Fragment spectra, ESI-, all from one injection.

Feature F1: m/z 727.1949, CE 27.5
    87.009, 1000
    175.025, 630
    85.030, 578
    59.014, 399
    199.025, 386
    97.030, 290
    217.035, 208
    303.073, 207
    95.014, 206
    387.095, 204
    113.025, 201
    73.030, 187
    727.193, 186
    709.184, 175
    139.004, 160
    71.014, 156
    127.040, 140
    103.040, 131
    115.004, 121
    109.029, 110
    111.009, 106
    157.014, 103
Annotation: Likely formula C28H40O22 ([M-H]-, ion C28H39O22-).
Peaks:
- m/z 59.014 C2H3O2-
- m/z 71.014 C3H3O2-
- m/z 73.030 C3H5O2-
- m/z 85.030 C4H5O2-
- m/z 87.009 C3H3O3-
- m/z 95.014 C5H3O2-
- m/z 97.030 C5H5O2-
- m/z 103.040 C4H7O3-
- m/z 109.029 C6H5O2-
- m/z 111.009 C5H3O3-
- m/z 113.025 C5H5O3-
- m/z 115.004 C4H3O4-
- m/z 127.040 C6H7O3-
- m/z 157.014 C6H5O5-
- m/z 175.025 C6H7O6-
- m/z 199.025 C8H7O6-
- m/z 217.035 C8H9O7-
- m/z 303.073 C12H15O9-
- m/z 387.095 C16H19O11-
- m/z 709.184 C28H37O21- (H2O lost)
- m/z 727.193 precursor

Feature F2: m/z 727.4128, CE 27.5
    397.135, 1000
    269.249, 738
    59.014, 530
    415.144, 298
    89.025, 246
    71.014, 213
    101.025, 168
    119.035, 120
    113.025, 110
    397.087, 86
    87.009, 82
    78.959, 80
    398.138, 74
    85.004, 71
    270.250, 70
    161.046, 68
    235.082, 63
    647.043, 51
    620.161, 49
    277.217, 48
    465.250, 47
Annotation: Tentative composition C34H63O16-.
Peaks:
- m/z 59.014 C2H3O2-
- m/z 71.014 C3H3O2-
- m/z 87.009 C3H3O3-
- m/z 89.025 C3H5O3-
- m/z 101.025 C4H5O3-
- m/z 113.025 C5H5O3-
- m/z 119.035 C4H7O4-
- m/z 161.046 C6H9O5-
- m/z 235.082 C9H15O7-
- m/z 269.249 C17H33O2-
- m/z 277.217 C18H29O2-
- m/z 397.135 C15H25O12-

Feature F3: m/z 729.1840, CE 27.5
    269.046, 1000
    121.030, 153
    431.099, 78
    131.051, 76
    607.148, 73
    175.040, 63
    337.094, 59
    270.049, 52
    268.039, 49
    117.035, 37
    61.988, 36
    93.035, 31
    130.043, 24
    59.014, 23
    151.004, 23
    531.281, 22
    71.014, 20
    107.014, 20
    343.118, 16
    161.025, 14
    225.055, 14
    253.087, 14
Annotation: Ranked ion formulas (unconfirmed): C26H37N2O22-, score 0.32.

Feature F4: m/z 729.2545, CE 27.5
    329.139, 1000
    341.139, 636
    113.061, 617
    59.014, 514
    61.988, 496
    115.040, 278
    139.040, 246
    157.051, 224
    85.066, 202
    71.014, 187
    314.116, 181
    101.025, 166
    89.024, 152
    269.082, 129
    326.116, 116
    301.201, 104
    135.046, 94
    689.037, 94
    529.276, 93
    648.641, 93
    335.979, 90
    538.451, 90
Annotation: By mass alone: 157.051 C7H9O4-, 139.040 C7H7O3-, 115.040 C5H7O3-, 113.061 C6H9O2-, 101.025 C4H5O3-, 89.024 C3H5O3-, 85.066 C5H9O-, 71.014 C3H3O2-, 59.014 C2H3O2-.

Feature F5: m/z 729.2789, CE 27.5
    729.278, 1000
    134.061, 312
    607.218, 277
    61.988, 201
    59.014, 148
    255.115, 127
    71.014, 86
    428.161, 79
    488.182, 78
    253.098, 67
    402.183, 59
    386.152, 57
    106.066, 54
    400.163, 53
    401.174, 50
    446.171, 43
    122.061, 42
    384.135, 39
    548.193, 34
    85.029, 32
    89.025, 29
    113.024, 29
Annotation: By mass alone: 122.061 C7H8NO-, 113.024 C5H5O3-, 106.066 C7H8N-, 89.025 C3H5O3-, 85.029 C4H5O2-, 71.014 C3H3O2-, 59.014 C2H3O2-. Ranked ion formulas (unconfirmed): C38H41N4O11-, score 0.10.

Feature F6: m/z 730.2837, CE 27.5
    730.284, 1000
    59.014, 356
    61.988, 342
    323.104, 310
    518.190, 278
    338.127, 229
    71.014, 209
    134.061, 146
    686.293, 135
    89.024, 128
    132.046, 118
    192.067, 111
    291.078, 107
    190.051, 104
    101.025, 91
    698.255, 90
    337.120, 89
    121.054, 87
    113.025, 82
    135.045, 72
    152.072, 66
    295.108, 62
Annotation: Losses from the precursor: CO2 to 686.293. By mass alone: 152.072 C8H10NO2-, 113.025 C5H5O3-, 101.025 C4H5O3-, 89.024 C3H5O3-, 71.014 C3H3O2-, 59.014 C2H3O2-.

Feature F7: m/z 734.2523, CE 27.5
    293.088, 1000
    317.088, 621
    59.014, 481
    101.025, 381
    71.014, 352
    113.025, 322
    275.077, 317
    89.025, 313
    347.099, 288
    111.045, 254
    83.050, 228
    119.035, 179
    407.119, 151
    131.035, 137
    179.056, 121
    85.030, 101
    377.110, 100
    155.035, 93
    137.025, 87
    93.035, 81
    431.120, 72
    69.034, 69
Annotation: Ranked ion formulas (unconfirmed): C31H44NO19-, score 0.80. If C31H44NO19-: peaks explained: 431.120 C18H23O12-, 407.119 C16H23O12-, 377.110 C15H21O11-, 347.099 C14H19O10-, 317.088 C13H17O9-, 293.088 C11H17O9-, 275.077 C11H15O8-, 179.056 C6H11O6-, 155.035 C7H7O4-, 137.025 C7H5O3-, 131.035 C5H7O4-, 119.035 C4H7O4-, 113.025 C5H5O3-, 111.045 C6H7O2-, 101.025 C4H5O3-, 93.035 C6H5O-, 89.025 C3H5O3-, 85.030 C4H5O2-, 83.050 C5H7O-, 71.014 C3H3O2-, 69.034 C4H5O-, 59.014 C2H3O2-.

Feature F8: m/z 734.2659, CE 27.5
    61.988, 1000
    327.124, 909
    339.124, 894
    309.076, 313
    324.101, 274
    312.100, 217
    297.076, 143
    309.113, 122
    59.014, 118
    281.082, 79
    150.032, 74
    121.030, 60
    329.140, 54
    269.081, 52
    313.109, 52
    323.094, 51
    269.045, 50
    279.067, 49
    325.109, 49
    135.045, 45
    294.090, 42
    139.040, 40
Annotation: Ranked ion formulas (unconfirmed): C35H44NO16-, score 0.75. If C35H44NO16-: fragment formulas: 339.124 C20H19O5-, 329.140 C19H21O5-, 327.124 C19H19O5-, 325.109 C19H17O5-, 323.094 C19H15O5-, 313.109 C18H17O5-, 309.113 C19H17O4-, 309.076 C18H13O5-, 297.076 C17H13O5-, 281.082 C17H13O4-, 279.067 C17H11O4-, 269.081 C16H13O4-, 269.045 C15H9O5-, 139.040 C7H7O3-, 135.045 C8H7O2-, 121.030 C7H5O2-, 59.014 C2H3O2-.

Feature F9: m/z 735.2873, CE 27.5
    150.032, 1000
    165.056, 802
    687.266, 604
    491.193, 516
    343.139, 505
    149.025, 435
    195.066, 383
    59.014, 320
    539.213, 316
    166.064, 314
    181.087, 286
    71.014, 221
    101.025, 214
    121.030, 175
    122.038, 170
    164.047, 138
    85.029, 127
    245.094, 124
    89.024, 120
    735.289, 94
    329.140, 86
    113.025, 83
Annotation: Tentative composition C36H47O16-.
Peaks:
- m/z 59.014 C2H3O2-
- m/z 71.014 C3H3O2-
- m/z 85.029 C4H5O2-
- m/z 89.024 C3H5O3-
- m/z 101.025 C4H5O3-
- m/z 113.025 C5H5O3-
- m/z 121.030 C7H5O2-
- m/z 122.038 C7H6O2-•
- m/z 149.025 C8H5O3-
- m/z 150.032 C8H6O3-•
- m/z 164.047 C9H8O3-•
- m/z 165.056 C9H9O3-
- m/z 166.064 C9H10O3-•
- m/z 181.087 C10H13O3-
- m/z 195.066 C10H11O4-
- m/z 329.140 C19H21O5-
- m/z 343.139 C16H23O8-
- m/z 491.193 C25H31O10-
- m/z 539.213 C26H35O12-
- m/z 687.266 C35H43O14- (CH4O2 lost)
- m/z 735.289 precursor

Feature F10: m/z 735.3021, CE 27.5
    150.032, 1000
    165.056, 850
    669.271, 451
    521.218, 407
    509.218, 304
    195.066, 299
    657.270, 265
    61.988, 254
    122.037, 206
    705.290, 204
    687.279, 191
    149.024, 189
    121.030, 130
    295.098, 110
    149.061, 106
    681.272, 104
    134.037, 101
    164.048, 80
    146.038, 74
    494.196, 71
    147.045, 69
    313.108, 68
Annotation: Losses from the precursor: CH2O to 705.290, 3 H2O to 681.272. Ranked ion formulas (unconfirmed): C40H47O13-, score 0.69. If C40H47O13-: assigned ions: 705.290 C39H45O12-, 687.279 C39H43O11-, 681.272 C40H41O10-, 669.271 C39H41O10-, 657.270 C38H41O10-, 521.218 C30H33O8-, 509.218 C29H33O8-, 313.108 C18H17O5-, 295.098 C18H15O4-, 195.066 C10H11O4-, 165.056 C9H9O3-, 149.061 C9H9O2-, 149.024 C8H5O3-, 147.045 C9H7O2-, 121.030 C7H5O2-.

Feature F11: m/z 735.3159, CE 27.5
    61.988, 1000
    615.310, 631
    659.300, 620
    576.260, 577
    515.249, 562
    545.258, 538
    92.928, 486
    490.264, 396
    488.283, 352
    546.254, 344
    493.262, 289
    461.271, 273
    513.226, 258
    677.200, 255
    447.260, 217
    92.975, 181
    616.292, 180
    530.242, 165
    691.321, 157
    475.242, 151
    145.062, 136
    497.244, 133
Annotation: By mass alone: 145.062 C5H9N2O3-.

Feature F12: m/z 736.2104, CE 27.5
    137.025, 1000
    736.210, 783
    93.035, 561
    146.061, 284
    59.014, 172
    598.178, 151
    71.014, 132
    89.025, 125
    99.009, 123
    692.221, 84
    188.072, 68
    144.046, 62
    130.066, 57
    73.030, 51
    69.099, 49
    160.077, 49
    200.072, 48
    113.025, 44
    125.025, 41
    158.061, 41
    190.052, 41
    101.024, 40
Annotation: By mass alone: 130.066 C9H8N-, 99.009 C4H3O3-, 93.035 C6H5O-, 89.025 C3H5O3-, 73.030 C3H5O2-, 71.014 C3H3O2-, 59.014 C2H3O2-. Ranked ion formulas (unconfirmed): C33H38NO18-, score 0.44.

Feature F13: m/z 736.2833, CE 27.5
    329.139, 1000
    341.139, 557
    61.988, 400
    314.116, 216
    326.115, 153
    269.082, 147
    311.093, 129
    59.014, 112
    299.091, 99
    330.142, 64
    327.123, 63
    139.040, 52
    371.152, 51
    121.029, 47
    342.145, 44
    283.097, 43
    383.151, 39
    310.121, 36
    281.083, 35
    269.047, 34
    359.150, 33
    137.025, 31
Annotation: By mass alone: 139.040 C7H7O3-, 59.014 C2H3O2-.

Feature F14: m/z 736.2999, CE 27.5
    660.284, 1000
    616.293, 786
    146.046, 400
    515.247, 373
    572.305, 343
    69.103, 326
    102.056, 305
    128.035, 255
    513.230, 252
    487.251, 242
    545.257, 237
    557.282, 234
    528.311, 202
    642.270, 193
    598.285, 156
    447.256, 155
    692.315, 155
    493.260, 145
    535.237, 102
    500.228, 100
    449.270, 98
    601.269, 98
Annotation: By mass alone: 128.035 C5H6NO3-, 102.056 C4H8NO2-.

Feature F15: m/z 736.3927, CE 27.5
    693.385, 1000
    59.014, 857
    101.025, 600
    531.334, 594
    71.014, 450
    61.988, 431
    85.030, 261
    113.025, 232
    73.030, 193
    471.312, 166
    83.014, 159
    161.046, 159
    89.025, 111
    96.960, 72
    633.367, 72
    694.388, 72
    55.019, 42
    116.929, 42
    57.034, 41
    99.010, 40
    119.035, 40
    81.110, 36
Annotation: Tentative composition C38H58NO13-.
Peaks:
- m/z 55.019 C3H3O-
- m/z 57.034 C3H5O-
- m/z 59.014 C2H3O2-
- m/z 71.014 C3H3O2-
- m/z 73.030 C3H5O2-
- m/z 83.014 C4H3O2-
- m/z 85.030 C4H5O2-
- m/z 89.025 C3H5O3-
- m/z 99.010 C4H3O3-
- m/z 101.025 C4H5O3-
- m/z 113.025 C5H5O3-
- m/z 119.035 C4H7O4-
- m/z 161.046 C6H9O5-
- m/z 471.312 C29H43O5-
- m/z 531.334 C31H47O7-
- m/z 633.367 C35H53O10-
- m/z 693.385 C37H57O12- (HNCO lost)

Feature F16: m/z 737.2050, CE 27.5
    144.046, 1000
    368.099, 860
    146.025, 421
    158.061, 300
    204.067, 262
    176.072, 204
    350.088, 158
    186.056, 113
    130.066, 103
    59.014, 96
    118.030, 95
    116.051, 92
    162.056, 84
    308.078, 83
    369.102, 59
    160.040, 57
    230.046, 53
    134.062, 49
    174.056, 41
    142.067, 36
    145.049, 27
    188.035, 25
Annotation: The ion at 368.099 would be the monomer if this is a proton-bound dimer. By mass alone: 130.066 C9H8N-, 116.051 C8H6N-, 59.014 C2H3O2-. Ranked ion formulas (unconfirmed): C32H37N2O18-, score 0.16.

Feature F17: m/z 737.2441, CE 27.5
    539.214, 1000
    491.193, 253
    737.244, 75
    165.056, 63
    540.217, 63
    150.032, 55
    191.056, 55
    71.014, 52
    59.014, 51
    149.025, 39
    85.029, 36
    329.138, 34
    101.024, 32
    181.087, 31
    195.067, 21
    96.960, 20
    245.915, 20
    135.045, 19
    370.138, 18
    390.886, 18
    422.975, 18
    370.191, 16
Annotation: Ranked ion formulas (unconfirmed): C38H41O15-, score 0.76. If right, neutral C38H42O15, [M-H]-. If C38H41O15-: main product ions: 539.214 C26H35O12-, 491.193 C25H31O10-, 191.056 C7H11O6-, 165.056 C9H9O3-, 71.014 C3H3O2-, 59.014 C2H3O2-.

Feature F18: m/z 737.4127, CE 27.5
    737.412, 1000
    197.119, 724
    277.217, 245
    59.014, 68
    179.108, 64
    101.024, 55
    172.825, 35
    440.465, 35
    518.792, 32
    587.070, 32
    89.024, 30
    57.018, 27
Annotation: Ranked ion formulas (unconfirmed): C39H61O13-, score 0.73. If C39H61O13-: assigned ions: 277.217 C18H29O2-, 197.119 C11H17O3-, 179.108 C11H15O2-, 101.024 C4H5O3-, 89.024 C3H5O3-, 59.014 C2H3O2-.

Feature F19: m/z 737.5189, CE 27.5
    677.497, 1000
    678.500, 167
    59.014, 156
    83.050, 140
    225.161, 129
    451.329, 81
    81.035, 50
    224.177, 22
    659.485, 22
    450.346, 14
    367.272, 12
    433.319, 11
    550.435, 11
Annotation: Losses from the precursor: C2H4O2 to 677.497. By mass alone: 83.050 C5H7O-, 59.014 C2H3O2-.

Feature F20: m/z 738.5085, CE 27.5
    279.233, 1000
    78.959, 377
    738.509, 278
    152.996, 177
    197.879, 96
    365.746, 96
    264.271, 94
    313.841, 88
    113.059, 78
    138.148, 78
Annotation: Likely formula C41H74NO8P ([M-H]-, ion C41H73NO8P-). Likely class: Glycerophospholipids.
Peaks:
- m/z 78.959 O3P-
- m/z 152.996 C3H6O5P-
- m/z 264.271 C18H34N-
- m/z 279.233 C18H31O2-
- m/z 738.509 precursor
Candidates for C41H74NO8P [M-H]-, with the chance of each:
- 0.30 LNAPE 18:2/N-18:2, CCCCCC=CCC=CCCCCCCCC(=O)NCCOP(=O)(O)OCC(O)COC(=O)CCCCCCCC=CCC=CCCCCC
- 0.70 something else

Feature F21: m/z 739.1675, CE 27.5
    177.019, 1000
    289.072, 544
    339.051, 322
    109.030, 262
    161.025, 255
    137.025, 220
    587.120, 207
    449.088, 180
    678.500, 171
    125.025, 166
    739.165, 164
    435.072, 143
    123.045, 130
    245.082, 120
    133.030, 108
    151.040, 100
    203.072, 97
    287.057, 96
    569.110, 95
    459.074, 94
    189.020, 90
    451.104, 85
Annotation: [M-H]- of C39H32O15, probably cinchonain IIa, O=C1CC(c2ccc(O)c(O)c2)c2c(cc(O)c3c2OC(c2ccc(O)c(O)c2)C(O)C3c2c(O)cc(O)c3c2OC(c2ccc(O)c(O)c2)C(O)C3)O1. Likely class: Flavonoids.
Peaks:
- m/z 109.030 C6H5O2- (*c1ccc(O)c(O)c1)
- m/z 123.045 C7H7O2-
- m/z 125.025 C6H5O3-
- m/z 133.030 C8H5O2-
- m/z 137.025 C7H5O3-
- m/z 151.040 C8H7O3-
- m/z 161.025 C9H5O3-
- m/z 177.019 C9H5O4-
- m/z 203.072 C12H11O3-
- m/z 245.082 C14H13O4-
- m/z 287.057 C15H11O6- (*c1c(O)cc(O)c2c1OC(c1ccc(O)c(O)c1)C(O)C2)
- m/z 289.072 C15H13O6- (*c1c(O)cc(O)c2c1OC(c1ccc(O)c(O)c1)C(O)C2)
- m/z 339.051 C18H11O7-
- m/z 435.072 C23H15O9-
- m/z 449.088 C24H17O9-
- m/z 451.104 C24H19O9-
- m/z 459.074 C25H15O9-
- m/z 569.110 C31H21O11-
- m/z 587.120 C31H23O12-
- m/z 739.165 precursor
Candidates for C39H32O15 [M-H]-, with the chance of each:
- 0.72 cinchonain IIa, O=C1CC(c2ccc(O)c(O)c2)c2c(cc(O)c3c2OC(c2ccc(O)c(O)c2)C(O)C3c2c(O)cc(O)c3c2OC(c2ccc(O)c(O)c2)C(O)C3)O1
- 0.28 something else

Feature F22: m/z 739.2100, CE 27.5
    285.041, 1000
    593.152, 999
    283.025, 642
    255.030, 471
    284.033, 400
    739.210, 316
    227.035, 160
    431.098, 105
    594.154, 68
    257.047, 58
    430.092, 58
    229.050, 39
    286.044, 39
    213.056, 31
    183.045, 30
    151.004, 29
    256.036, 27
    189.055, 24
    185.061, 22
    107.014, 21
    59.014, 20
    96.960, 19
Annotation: [M-H]- of C33H40O19; probably Kaempferol-3-Glucoside-2''-Rhamnoside-7-Rhamnoside, CC1OC(Oc2cc(O)c3c(=O)c(OC4OC(CO)C(O)C(O)C4OC4OC(C)C(O)C(O)C4O)c(-c4ccc(O)cc4)oc3c2)C(O)C(O)C1O or a near isomer. Likely class: Flavonoids.
Peaks:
- m/z 227.035 C13H7O4-
- m/z 257.047 C14H9O5-
- m/z 284.033 C15H8O6-•
- m/z 285.041 C15H9O6-
- m/z 431.098 C21H19O10-
- m/z 593.152 C27H29O15-
- m/z 739.210 precursor
Candidates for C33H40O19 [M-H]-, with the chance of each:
- 0.12 CC1OC(Oc2cc(O)c3c(=O)c(OC4OC(C)C(O)C(O)C4OC4OC(CO)C(O)C(O)C4O)c(-c4ccc(O)cc4)oc3c2)C(O)C(O)C1O
- 0.09 Kaempferol-3-Glucoside-2''-Rhamnoside-7-Rhamnoside, CC1OC(Oc2cc(O)c3c(=O)c(OC4OC(CO)C(O)C(O)C4OC4OC(C)C(O)C(O)C4O)c(-c4ccc(O)cc4)oc3c2)C(O)C(O)C1O
- 0.05 CC1OC(Oc2cc(O)c3c(=O)c(OC4OC(C)C(OC5OC(CO)C(O)C(O)C5O)C(O)C4O)c(-c4ccc(O)cc4)oc3c2)C(O)C(O)C1O
- 0.05 CC1OC(Oc2c(-c3ccc(O)cc3)oc3cc(OC4OC(CO)C(O)C(O)C4OC4OC(C)C(O)C(O)C4O)cc(O)c3c2=O)C(O)C(O)C1O
- 0.69 something else

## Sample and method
Source given for the study: Clematis chinensis
MS platform: Q Exactive
Dataset: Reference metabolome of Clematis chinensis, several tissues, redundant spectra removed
